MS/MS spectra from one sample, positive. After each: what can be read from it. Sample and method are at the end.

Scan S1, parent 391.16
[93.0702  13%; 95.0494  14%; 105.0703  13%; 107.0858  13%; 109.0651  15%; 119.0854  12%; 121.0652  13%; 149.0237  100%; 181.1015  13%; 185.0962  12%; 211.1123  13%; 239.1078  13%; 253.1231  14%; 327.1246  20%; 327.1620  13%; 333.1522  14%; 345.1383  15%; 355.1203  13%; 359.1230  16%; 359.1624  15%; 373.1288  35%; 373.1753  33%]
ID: By mass alone: 121.0652 C8H9O+, 119.0854 C9H11+, 109.0651 C7H9O+, 107.0858 C8H11+, 105.0703 C8H9+, 95.0494 C6H7O+, 93.0702 C7H9+. Formula: undetermined. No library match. RT = 4.2 min

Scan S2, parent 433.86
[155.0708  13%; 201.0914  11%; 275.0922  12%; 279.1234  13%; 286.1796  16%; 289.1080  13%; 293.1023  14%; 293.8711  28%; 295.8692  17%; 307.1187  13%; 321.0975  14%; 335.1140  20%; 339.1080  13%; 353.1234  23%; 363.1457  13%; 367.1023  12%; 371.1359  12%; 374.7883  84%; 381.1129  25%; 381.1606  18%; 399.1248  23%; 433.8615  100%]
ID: By mass alone: 155.0708 C8H11O3+. Formula: undetermined. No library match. RT = 4.2 min

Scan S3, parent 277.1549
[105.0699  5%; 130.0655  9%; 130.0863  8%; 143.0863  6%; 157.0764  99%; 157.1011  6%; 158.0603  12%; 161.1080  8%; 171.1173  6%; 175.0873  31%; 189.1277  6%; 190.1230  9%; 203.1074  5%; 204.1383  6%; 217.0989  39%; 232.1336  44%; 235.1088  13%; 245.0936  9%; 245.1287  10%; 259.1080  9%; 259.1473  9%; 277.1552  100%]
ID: By mass alone: 171.1173 C13H15+, 161.1080 C10H13N2+, 157.1011 C12H13+, 157.0764 C10H9N2+, 143.0863 C11H11+, 130.0863 C6H12NO2+, 130.0655 C9H8N+, 105.0699 C8H9+. Formula: undetermined. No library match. RT = 4.4 min

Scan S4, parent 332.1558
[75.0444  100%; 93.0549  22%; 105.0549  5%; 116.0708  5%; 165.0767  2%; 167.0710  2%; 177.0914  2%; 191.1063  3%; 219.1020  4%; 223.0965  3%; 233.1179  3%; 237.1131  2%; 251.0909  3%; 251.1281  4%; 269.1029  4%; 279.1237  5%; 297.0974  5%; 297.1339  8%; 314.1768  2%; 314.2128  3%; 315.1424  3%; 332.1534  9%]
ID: By mass alone: 93.0549 C3H9O3+, 75.0444 C3H7O2+. Formula: undetermined. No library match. RT = 4.4 min

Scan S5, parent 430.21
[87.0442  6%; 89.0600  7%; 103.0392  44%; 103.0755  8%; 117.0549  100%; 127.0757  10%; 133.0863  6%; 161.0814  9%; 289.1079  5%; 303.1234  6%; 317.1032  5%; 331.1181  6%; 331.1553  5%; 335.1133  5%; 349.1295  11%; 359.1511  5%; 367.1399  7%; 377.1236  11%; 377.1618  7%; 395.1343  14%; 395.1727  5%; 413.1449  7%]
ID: By mass alone: 161.0814 C7H13O4+, 133.0863 C6H13O3+, 127.0757 C7H11O2+, 117.0549 C5H9O3+, 103.0755 C5H11O2+, 103.0392 C4H7O3+, 89.0600 C4H9O2+, 87.0442 C4H7O2+. Formula: undetermined. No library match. RT = 4.4 min

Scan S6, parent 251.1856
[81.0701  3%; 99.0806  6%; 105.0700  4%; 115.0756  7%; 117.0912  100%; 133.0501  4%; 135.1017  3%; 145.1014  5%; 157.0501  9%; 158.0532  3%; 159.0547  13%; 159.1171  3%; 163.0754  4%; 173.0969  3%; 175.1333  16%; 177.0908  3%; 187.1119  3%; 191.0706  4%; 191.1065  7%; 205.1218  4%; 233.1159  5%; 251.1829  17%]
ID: By mass alone: 117.0912 C6H13O2+. Formula: undetermined. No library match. RT = 4.5 min

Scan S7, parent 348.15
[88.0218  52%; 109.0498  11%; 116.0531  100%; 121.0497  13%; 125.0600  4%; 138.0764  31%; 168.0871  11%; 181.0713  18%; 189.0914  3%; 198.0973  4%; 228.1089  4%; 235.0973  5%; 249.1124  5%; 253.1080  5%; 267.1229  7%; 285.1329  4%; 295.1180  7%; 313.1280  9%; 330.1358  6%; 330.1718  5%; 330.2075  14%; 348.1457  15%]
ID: By mass alone: 121.0497 C4H9O4+, 109.0498 C3H9O4+. Formula: undetermined. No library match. RT = 4.6 min

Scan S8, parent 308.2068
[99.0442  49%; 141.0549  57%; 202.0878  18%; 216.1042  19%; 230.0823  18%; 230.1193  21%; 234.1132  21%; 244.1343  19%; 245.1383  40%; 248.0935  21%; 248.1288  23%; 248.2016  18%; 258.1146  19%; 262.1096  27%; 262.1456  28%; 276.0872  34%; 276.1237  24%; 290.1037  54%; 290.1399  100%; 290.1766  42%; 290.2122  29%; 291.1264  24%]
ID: By mass alone: 99.0442 C5H7O2+. Formula: undetermined. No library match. RT = 4.6 min

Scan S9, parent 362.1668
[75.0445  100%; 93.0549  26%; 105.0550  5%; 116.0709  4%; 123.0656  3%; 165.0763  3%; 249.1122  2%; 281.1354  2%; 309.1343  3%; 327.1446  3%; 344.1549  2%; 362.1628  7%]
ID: By mass alone: 105.0550 C4H9O3+, 93.0549 C3H9O3+, 75.0445 C3H7O2+. Formula: undetermined. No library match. RT = 4.8 min

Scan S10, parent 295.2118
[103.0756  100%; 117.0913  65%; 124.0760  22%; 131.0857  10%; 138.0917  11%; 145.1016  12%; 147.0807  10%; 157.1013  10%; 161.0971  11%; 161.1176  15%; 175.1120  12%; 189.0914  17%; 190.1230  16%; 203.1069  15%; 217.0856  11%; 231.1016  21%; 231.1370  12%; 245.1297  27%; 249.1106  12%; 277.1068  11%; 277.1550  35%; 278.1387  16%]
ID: By mass alone: 161.1176 C8H17O3+, 138.0917 C8H12NO+, 124.0760 C7H10NO+, 117.0913 C6H13O2+, 103.0756 C5H11O2+. Formula: undetermined. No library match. RT = 4.8 min

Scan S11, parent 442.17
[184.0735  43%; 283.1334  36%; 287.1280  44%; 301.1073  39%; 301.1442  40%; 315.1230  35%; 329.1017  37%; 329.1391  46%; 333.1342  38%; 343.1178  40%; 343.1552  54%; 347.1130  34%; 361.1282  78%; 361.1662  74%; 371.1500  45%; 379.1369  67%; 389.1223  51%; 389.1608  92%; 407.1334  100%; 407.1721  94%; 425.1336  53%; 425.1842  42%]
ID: Formula: undetermined. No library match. RT = 4.9 min

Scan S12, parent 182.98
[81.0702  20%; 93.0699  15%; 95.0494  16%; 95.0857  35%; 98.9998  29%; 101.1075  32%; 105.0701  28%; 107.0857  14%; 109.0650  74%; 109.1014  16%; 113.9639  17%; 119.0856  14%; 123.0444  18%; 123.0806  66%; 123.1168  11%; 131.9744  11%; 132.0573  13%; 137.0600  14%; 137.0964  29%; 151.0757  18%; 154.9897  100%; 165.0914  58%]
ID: Formula: undetermined. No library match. RT = 4.9 min

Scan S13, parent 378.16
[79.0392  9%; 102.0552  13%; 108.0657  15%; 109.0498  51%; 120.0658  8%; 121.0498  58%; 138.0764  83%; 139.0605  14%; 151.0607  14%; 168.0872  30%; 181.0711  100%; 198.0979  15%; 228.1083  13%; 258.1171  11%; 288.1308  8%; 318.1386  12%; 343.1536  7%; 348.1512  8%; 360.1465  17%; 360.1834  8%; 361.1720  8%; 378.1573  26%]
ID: By mass alone: 151.0607 C5H11O5+, 121.0498 C4H9O4+, 120.0658 C4H10NO3+, 109.0498 C3H9O4+, 108.0657 C3H10NO3+, 102.0552 C4H8NO2+, 79.0392 C2H7O3+. Formula: undetermined. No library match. RT = 5.0 min

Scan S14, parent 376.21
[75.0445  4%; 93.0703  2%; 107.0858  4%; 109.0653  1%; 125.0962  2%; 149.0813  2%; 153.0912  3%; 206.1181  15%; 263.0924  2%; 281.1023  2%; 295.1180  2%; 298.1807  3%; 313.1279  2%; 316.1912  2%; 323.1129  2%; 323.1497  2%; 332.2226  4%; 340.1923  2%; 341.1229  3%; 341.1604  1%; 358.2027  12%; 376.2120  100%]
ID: By mass alone: 149.0813 C6H13O4+, 125.0962 C8H13O+, 109.0653 C7H9O+, 107.0858 C8H11+, 93.0703 C7H9+, 75.0445 C3H7O2+. Formula: undetermined. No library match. RT = 5.0 min

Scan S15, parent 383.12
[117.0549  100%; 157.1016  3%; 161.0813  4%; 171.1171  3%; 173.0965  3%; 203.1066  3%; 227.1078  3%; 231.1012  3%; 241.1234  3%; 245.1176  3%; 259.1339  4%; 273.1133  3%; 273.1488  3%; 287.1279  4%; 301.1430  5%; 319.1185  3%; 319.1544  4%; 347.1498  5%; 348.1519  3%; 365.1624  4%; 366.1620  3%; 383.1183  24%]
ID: Probably not a sample metabolite as such: calcium adduct ion, CaC17H26NO4Cl+. RT = 5.0 min

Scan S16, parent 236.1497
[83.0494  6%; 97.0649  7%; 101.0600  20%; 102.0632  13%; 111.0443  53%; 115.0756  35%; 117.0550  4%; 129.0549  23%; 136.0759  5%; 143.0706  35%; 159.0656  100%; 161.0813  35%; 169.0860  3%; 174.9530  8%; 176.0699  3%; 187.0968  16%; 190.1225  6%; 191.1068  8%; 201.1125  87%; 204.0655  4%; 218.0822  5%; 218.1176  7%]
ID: By mass alone: 161.0813 C7H13O4+, 115.0756 C6H11O2+, 101.0600 C5H9O2+. Formula: undetermined. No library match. RT = 5.1 min

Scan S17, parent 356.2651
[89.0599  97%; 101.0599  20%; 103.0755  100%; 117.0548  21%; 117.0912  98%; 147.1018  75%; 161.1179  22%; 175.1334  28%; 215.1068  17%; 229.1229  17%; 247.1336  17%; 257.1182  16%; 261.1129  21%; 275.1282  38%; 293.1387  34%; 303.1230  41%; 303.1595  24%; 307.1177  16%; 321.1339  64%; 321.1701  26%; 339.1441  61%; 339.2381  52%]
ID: By mass alone: 147.1018 C7H15O3+, 117.0912 C6H13O2+, 117.0548 C5H9O3+, 103.0755 C5H11O2+, 101.0599 C5H9O2+, 89.0599 C4H9O2+. Formula: undetermined. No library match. RT = 5.1 min

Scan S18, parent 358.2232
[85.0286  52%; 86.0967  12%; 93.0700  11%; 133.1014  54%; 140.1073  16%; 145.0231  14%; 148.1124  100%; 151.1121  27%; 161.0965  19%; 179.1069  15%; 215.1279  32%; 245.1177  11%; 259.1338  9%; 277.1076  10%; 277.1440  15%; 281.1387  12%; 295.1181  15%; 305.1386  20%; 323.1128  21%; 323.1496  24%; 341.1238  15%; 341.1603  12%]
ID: By mass alone: 151.1121 C10H15O+, 148.1124 C10H14N+, 140.1073 C8H14NO+, 133.1014 C10H13+, 93.0700 C7H9+, 86.0967 C5H12N+, 85.0286 C4H5O2+. Formula: undetermined. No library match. RT = 5.1 min

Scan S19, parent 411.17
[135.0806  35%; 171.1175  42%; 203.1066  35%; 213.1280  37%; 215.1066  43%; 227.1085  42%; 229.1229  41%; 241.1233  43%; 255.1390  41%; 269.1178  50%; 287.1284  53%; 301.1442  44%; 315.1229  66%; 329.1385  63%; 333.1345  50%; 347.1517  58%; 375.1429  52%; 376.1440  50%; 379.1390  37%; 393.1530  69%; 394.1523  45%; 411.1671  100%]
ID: Probably not a sample metabolite as such: calcium adduct ion, CaC16H34NO6Cl+. RT = 5.2 min

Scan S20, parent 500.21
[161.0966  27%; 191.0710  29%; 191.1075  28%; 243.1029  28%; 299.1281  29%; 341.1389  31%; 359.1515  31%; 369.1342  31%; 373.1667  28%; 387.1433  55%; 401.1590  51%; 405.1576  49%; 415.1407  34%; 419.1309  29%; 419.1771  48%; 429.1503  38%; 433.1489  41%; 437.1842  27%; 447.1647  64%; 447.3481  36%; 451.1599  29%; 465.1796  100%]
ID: Formula: undetermined. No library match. RT = 5.2 min

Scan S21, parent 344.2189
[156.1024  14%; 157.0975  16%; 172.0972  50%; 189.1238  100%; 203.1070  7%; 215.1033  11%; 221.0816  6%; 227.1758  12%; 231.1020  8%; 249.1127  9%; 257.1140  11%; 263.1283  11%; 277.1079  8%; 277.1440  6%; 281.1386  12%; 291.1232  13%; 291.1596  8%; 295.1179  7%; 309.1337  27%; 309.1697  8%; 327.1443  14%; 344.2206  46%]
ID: By mass alone: 172.0972 C8H14NO3+, 157.0975 C7H13N2O2+, 156.1024 C8H14NO2+. Formula: undetermined. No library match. RT = 5.3 min

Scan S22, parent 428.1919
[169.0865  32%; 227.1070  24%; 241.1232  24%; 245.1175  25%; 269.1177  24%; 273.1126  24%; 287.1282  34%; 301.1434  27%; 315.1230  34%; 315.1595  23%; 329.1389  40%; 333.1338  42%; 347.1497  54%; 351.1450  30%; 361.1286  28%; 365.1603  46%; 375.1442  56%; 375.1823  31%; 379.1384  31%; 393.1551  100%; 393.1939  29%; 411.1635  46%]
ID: By mass alone: 169.0865 C9H13O3+. Formula: undetermined. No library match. RT = 5.6 min

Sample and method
Source given for the study: environmental samples
Mass spectrometer: Q Exactive
This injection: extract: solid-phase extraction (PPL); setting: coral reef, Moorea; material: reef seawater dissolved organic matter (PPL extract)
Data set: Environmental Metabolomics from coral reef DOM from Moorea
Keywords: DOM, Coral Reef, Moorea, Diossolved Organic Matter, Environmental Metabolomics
